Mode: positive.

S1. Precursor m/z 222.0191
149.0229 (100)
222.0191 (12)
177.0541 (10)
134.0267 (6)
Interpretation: Best ion formula, uncertain: C5H13KNO4S+. This ion alone may not settle the call. Much of the strong signal is not assigned to this ion. Observed at 117 s.

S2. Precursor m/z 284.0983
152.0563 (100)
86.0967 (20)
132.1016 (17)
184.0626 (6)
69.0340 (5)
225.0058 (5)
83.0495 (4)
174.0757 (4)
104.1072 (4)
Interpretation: Likely formula C10H13N5O5 ([M+H]+, ion C10H14N5O5+). Observed at 117 s.
Peaks: 184.0626: C9H6N5+ | 152.0563: C5H6N5O+ | 69.0340: C4H5O+
Chance of each structure for C10H13N5O5 [M+H]+: Guanosine, Nc1nc2c(ncn2C2OC(CO)C(O)C2O)c(=O)[nH]1 0.13 | Nc1c2ncn(C3OC(CO)C(O)C3O)c2nc[n+]1[O-] 0.05 | something else 0.82

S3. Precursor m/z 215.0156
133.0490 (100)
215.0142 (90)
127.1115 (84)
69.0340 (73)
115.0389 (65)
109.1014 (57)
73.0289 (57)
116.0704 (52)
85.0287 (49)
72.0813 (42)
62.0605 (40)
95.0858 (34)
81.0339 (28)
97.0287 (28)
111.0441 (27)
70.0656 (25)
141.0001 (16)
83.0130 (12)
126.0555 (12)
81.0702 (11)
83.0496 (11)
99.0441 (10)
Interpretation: By mass alone: 115.0389 C5H7O3+, 85.0287 C4H5O2+, 83.0130 C4H3O2+, 73.0289 C3H5O2+. Observed at 118 s.

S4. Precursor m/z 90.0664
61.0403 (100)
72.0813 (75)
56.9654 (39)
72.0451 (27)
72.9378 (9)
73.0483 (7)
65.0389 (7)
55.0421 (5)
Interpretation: No annotation. Observed at 118 s.

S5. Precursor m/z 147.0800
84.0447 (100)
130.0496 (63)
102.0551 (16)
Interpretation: Best ion formula, uncertain: C10H11O+. Possibly formed in the source. Much of the strong signal is not assigned to this ion. Observed at 119 s.

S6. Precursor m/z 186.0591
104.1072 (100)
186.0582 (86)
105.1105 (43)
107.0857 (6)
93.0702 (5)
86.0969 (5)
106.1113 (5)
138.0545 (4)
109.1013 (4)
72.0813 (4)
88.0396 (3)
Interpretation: By mass alone: 107.0857 C8H11+, 93.0702 C7H9+. Observed at 119 s.

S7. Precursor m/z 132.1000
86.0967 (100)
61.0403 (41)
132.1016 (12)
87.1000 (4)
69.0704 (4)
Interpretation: Likely formula C6H13NO2 ([M+H]+, ion C6H14NO2+). Observed at 119 s.
Peaks: 132.1016: precursor | 86.0967: C5H12N+ (loss of CH2O2)
Chance of each structure for C6H13NO2 [M+H]+: Isoleucine, CCC(C)C(N)C(=O)O 0.18 | Leucine, CC(C)CC(N)C(=O)O 0.08 | Norleucine, CCCCC(N)C(=O)O 0.05 | something else 0.69

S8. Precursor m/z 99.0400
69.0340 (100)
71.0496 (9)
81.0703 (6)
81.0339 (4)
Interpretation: No annotation. Observed at 119 s.

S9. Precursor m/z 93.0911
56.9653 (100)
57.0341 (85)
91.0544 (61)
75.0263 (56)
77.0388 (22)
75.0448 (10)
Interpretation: Not annotated. Observed at 120 s.

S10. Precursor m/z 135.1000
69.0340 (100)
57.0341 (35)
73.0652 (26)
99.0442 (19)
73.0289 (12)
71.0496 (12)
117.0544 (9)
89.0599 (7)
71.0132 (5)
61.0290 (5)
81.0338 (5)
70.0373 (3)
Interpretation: By mass alone: 89.0599 C4H9O2+, 73.0652 C4H9O+. Observed at 120 s.

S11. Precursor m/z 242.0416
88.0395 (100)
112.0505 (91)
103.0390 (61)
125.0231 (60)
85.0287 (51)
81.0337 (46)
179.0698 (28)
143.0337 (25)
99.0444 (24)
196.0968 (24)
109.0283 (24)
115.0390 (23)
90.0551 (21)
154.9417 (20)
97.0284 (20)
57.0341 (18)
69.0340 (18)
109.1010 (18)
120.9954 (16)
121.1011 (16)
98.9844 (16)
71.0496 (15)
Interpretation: Best ion formula, uncertain: C6H13NO7P+. Observed at 121 s.
Peaks: 143.0337: C6H7O4+ (loss of H6NO3P) | 125.0231: C6H5O3+ | 115.0390: C5H7O3+ | 109.0283: C6H5O2+ | 103.0390: C4H7O3+ | 99.0444: C5H7O2+ | 98.9844: H4O4P+ | 97.0284: C5H5O2+ | 90.0551: C3H8NO2+ | 88.0395: C3H6NO2+ | 85.0287: C4H5O2+ | 81.0337: C5H5O+ | 71.0496: C4H7O+ | 69.0340: C4H5O+ | 57.0341: C3H5O+

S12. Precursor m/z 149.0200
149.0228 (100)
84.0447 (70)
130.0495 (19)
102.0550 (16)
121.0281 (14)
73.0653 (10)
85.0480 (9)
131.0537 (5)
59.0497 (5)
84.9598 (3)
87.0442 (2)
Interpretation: Not annotated. Observed at 121 s.

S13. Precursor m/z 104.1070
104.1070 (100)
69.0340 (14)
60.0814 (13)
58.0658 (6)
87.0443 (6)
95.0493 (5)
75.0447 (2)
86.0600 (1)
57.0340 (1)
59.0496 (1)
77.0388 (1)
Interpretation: The ion is C5H14NO+. Observed at 122 s.

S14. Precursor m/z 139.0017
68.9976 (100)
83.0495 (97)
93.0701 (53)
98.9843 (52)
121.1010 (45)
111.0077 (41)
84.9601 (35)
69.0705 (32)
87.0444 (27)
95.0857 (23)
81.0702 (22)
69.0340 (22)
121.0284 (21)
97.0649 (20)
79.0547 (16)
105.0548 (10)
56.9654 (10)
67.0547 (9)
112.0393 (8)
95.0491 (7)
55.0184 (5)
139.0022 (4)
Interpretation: The ion is C6H3O4+. A better scan would help confirm this. Much of the strong signal is not assigned to this ion. Observed at 122 s.

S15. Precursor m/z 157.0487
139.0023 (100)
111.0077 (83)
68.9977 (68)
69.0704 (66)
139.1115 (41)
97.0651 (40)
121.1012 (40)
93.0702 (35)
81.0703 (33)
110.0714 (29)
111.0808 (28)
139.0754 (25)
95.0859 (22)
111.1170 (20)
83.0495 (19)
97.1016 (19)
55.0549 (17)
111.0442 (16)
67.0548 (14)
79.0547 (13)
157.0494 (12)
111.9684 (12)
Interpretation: The ion is C7H9O4+. A better scan would help confirm this. Observed at 123 s.

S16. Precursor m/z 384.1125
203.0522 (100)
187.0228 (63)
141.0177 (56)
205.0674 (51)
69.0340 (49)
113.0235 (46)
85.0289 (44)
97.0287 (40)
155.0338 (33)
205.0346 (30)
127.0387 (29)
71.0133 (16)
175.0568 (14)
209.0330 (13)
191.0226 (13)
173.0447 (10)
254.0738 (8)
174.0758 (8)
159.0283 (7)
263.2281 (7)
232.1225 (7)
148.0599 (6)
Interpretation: Best ion formula, uncertain: C13H22NO12+. Observed at 123 s.
Peaks: 205.0346: C7H9O7+ | 187.0228: C7H7O6+ | 174.0758: C7H12NO4+ | 173.0447: C7H9O5+ | 159.0283: C6H7O5+ | 155.0338: C7H7O4+ | 141.0177: C6H5O4+ | 127.0387: C6H7O3+ | 113.0235: C5H5O3+ | 97.0287: C5H5O2+ | 85.0289: C4H5O2+ | 71.0133: C3H3O2+ | 69.0340: C4H5O+

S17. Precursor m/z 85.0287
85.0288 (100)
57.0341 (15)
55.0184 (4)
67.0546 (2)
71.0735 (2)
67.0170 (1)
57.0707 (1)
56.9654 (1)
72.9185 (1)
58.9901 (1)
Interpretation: Mass differences fit CO to 57.0341, CH2O to 55.0184. By mass alone: 57.0341 C3H5O+, 55.0184 C3H3O+. Observed at 123 s.

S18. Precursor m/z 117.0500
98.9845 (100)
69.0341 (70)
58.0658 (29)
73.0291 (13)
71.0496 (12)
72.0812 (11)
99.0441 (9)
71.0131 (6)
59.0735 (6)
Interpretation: By mass alone: 58.0658 C3H8N+. Observed at 124 s.

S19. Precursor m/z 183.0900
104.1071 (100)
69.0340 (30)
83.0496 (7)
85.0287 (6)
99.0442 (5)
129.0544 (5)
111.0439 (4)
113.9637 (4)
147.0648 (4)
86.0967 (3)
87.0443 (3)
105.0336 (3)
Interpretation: By mass alone: 104.1071 C5H14NO+. Observed at 124 s.

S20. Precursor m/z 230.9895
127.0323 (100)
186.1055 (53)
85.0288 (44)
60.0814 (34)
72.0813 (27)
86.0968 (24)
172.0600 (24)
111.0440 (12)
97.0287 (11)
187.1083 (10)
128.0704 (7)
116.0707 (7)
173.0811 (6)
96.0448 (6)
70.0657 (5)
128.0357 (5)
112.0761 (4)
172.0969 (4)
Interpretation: Not annotated. Observed at 125 s.

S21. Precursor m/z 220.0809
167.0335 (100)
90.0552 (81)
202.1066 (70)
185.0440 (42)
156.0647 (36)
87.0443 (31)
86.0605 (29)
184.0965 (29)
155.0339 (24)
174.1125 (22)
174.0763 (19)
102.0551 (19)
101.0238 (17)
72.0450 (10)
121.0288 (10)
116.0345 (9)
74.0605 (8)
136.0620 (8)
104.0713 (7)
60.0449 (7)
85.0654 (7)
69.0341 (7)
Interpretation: Likely formula C8H13NO6 ([M+H]+, ion C8H14NO6+). Observed at 125 s.
Peaks: 185.0440: C8H9O5+ (loss of H2O + NH3) | 174.0763: C7H12NO4+ (loss of CH2O2) | 167.0335: C8H7O4+ (loss of 2 H2O + NH3) | 156.0647: C7H10NO3+ (loss of CH2O2 + H2O) | 155.0339: C7H7O4+ (loss of CH7NO2) | 121.0288: C7H5O2+ (loss of CH9NO4) | 116.0345: C4H6NO3+ | 104.0713: C4H10NO2+ | 102.0551: C4H8NO2+ | 101.0238: C4H5O3+ | 90.0552: C3H8NO2+ | 87.0443: C4H7O2+ | 86.0605: C4H8NO+ | 85.0654: C5H9O+ | 74.0605: C3H8NO+ | 72.0450: C3H6NO+ | 69.0341: C4H5O+ | 60.0449: C2H6NO+

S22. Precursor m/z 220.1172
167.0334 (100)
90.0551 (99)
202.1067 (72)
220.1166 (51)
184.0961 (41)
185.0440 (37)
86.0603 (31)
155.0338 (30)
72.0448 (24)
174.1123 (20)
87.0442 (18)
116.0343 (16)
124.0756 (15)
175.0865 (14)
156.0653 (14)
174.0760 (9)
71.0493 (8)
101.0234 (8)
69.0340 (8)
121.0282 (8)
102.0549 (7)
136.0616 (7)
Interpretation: Likely formula C9H17NO5 ([M+H]+, ion C9H18NO5+). Observed at 126 s.
Peaks: 220.1166: precursor | 202.1067: C9H16NO4+ (loss of H2O) | 184.0961: C9H14NO3+ (loss of 2 H2O) | 174.1123: C8H16NO3+ (loss of CH2O2) | 174.0760: C7H12NO4+ (loss of C2H6O) | 156.0653: C7H10NO3+ (loss of C2H8O2) | 124.0756: C7H10NO+ (loss of C2H8O4) | 121.0282: C7H5O2+ (loss of C2H13NO3) | 116.0343: C4H6NO3+ | 102.0549: C4H8NO2+ | 101.0234: C4H5O3+ | 90.0551: C3H8NO2+ | 87.0442: C4H7O2+ | 86.0603: C4H8NO+ | 72.0448: C3H6NO+ | 71.0493: C4H7O+ | 69.0340: C4H5O+
Chance of each structure for C9H17NO5 [M+H]+: pantothenic acid, CC(C)(CO)C(O)C(=O)NCCC(=O)O 0.13 | something else 0.87

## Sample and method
Organisms in the study include: Bacteria, Fungi
MS platform: Q Exactive Plus
Study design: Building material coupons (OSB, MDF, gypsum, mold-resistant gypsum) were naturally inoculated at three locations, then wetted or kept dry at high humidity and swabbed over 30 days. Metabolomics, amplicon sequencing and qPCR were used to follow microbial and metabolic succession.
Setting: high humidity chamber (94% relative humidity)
Material: building material coupon swab
Study: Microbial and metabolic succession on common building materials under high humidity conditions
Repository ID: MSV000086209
